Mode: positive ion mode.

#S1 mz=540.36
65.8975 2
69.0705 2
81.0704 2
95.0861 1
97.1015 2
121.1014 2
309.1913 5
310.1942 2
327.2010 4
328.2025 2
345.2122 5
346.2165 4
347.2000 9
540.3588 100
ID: Small ions: 97.1015 C7H13+, 95.0861 C7H11+, 81.0704 C6H9+, 69.0705 C5H9+. RT 6.4 min.

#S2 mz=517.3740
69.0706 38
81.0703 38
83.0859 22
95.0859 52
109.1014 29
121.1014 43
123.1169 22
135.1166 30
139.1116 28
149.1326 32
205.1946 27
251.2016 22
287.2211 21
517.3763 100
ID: Small ions: 139.1116 C9H15O+, 109.1014 C8H13+, 95.0859 C7H11+, 83.0859 C6H11+, 81.0703 C6H9+, 69.0706 C5H9+. RT 6.4 min.

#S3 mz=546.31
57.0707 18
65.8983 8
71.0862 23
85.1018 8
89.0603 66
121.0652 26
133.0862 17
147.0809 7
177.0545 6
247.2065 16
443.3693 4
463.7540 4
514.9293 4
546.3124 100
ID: Small ions: 121.0652 C8H9O+, 89.0603 C4H9O2+, 85.1018 C6H13+, 71.0862 C5H11+. RT 6.5 min.

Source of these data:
Organism: Euphorbiaceae
MS platform: Q-Exactive Plus
Study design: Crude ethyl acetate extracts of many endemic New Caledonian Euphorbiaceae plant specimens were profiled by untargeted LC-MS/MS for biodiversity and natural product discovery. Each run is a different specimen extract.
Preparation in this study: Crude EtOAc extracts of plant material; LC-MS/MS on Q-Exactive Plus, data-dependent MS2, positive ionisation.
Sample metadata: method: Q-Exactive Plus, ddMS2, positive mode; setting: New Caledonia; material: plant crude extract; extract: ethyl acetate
Dataset: New Caledonian Euphorbiaceae part2
Repository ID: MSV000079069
